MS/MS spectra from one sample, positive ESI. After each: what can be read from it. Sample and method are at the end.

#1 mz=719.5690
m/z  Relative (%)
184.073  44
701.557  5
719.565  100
Ranked ion formulas (unconfirmed): C39H80N2O7P+ (score 0.59, explains 84%). The first would be C39H79N2O7P as [M+H]+. Under C39H80N2O7P+: main product ions: 701.557 C39H78N2O6P+, 184.073 C5H15NO4P+. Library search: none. RT = 4.9 min

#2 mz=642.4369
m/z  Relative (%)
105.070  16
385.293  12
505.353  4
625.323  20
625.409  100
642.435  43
Best ion formula, uncertain: C38H60NO7+. RT = 5.1 min.
Candidates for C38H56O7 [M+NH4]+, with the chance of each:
  10% CCCCCCCCCCCCCCCC(=O)OCC(O)C1OC(c2ccc(C)cc2)OC2COC(c3ccc(C)cc3)OC21 (in silico)
  90% not listed
Peaks:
  m/z 642.435 C38H60NO7+ precursor
  m/z 625.409 C38H57O7+ (NH3 lost)
  m/z 505.353 C30H49O6+ (C8H11NO lost)
  m/z 385.293 C22H41O5+
  m/z 105.070 C8H9+

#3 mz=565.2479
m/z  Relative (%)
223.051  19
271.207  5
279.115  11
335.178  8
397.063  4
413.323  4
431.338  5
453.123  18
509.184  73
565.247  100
Best ion formula, uncertain: C29H43O7P2+. RT = 4.8 min.
Peaks:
  m/z 565.247 C29H43O7P2+ precursor
  m/z 509.184 C25H35O7P2+ (C4H8 lost)
  m/z 453.123 C21H27O7P2+ (C8H16 lost)
  m/z 397.063 C17H19O7P2+ (C12H24 lost)
  m/z 271.207 C19H27O+

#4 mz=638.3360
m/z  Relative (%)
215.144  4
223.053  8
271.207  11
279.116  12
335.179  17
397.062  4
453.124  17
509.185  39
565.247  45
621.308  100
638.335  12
Best ion formula, uncertain: C33H54NO7P2+. RT = 4.9 min.
Candidates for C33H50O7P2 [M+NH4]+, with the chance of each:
  39% CC(C)(C)c1ccc(OP2OCC3(CO2)COP(=O)(Oc2ccc(C(C)(C)C)cc2C(C)(C)C)OC3)c(C(C)(C)C)c1
  61% not listed
Peaks:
  m/z 638.335 C33H54NO7P2+ precursor
  m/z 621.308 C33H51O7P2+ (NH3 lost)
  m/z 565.247 C29H43O7P2+ (C4H11N lost)
  m/z 509.185 C25H35O7P2+ (C8H19N lost)
  m/z 453.124 C21H27O7P2+ (C12H27N lost)
  m/z 397.062 C17H19O7P2+
  m/z 271.207 C19H27O+
  m/z 215.144 C15H19O+

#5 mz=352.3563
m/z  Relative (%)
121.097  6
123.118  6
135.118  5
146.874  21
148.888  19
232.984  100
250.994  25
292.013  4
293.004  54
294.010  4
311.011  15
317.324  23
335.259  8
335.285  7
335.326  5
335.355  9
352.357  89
Fragments with one fitting formula: 123.118 C9H15+, 121.097 C4H13N2O2+. Formula: undetermined. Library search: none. RT = 5.1 min

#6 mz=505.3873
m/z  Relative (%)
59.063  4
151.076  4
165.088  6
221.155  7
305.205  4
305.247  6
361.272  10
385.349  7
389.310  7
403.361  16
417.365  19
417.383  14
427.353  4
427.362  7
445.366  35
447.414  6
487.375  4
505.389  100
Ion C31H53O5+, likely [M+H]+ of C31H52O5; structure open. RT = 5.0 min.
Candidates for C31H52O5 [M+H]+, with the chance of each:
  40% 3-(Acetyloxy)-5-hydroxycholestan-6-yl acetate #, CC(=O)OC1CCC2(C)C3CCC4(C)C(C(C)CCCC(C)C)CCC4C3CC(OC(C)=O)C2(O)C1
  5% CCC(CCC(C)C1CCC2C3COC(=O)C4CC(O)C(OC(C)=O)CC4(C)C3CCC12C)C(C)C
  55% not listed
Peaks:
  m/z 505.389 C31H53O5+ precursor
  m/z 445.366 C29H49O3+ (C2H4O2 lost)
  m/z 403.361 C27H47O2+ (C4H6O3 lost)
  m/z 385.349 C27H45O+ (C4H8O4 lost)
  m/z 361.272 C23H37O3+ (C8H16O2 lost)
  m/z 305.247 C20H33O2+
  m/z 221.155 C14H21O2+
  m/z 151.076 C9H11O2+

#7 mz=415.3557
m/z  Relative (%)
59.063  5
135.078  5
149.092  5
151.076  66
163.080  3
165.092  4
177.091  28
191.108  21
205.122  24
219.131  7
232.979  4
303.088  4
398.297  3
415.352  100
Ranked ion formulas (unconfirmed): C28H47O2+ (score 0.87, explains 48%). Under C28H47O2+: assigned ions: 205.122 C13H17O2+, 191.108 C12H15O2+, 177.091 C11H13O2+, 165.092 C10H13O2+, 151.076 C9H11O2+. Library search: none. RT = 5.1 min

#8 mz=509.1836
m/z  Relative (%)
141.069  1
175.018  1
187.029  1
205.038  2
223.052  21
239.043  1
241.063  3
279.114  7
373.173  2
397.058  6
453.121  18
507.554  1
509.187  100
Likely metal adduct ion. RT = 4.8 min

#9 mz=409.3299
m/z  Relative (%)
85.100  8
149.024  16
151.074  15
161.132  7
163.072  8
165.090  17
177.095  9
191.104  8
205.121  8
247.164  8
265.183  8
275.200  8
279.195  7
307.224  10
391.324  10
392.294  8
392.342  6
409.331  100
Best ion formula, uncertain: C25H45O4+. A better scan would help confirm this. RT = 5.1 min

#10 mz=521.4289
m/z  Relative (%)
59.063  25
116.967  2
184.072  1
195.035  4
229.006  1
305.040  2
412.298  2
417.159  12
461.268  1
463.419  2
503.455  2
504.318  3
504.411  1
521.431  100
Ion formula C31H57N2O4+; adduct and structure open. This ion alone may not settle the call. RT = 5.0 min

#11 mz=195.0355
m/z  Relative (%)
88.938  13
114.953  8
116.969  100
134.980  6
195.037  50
Likely inorganic or metal-containing ion. RT = 5.0 min

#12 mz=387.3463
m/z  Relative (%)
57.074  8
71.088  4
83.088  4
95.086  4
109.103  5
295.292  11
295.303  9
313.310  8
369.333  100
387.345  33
Best ion formula, uncertain: C23H47O4+. A better scan would help confirm this. RT = 4.8 min

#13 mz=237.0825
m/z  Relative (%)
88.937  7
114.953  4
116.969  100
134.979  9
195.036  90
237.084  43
Probably not a sample metabolite as such: calcium adduct ion, CaC8H21O3S+. RT = 5.0 min

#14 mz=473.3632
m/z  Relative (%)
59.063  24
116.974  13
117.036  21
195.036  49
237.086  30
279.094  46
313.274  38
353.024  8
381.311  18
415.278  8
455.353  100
Best ion formula, uncertain: C30H49O4+. A better scan would help confirm this. RT = 5.0 min

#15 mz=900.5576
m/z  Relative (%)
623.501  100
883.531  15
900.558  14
Ion C47H83NO13P+, likely [M+NH4]+ of C47H79O13P; structure open. RT = 5.2 min.
Peaks:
  m/z 900.558 C47H83NO13P+ precursor
  m/z 883.531 C47H80O13P+ (NH3 lost)

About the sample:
Organism: Homo sapiens
Sample metadata: material: fasted plasma; clinical group: bipolar disorder (type I); method: positive mode QTOF
Project: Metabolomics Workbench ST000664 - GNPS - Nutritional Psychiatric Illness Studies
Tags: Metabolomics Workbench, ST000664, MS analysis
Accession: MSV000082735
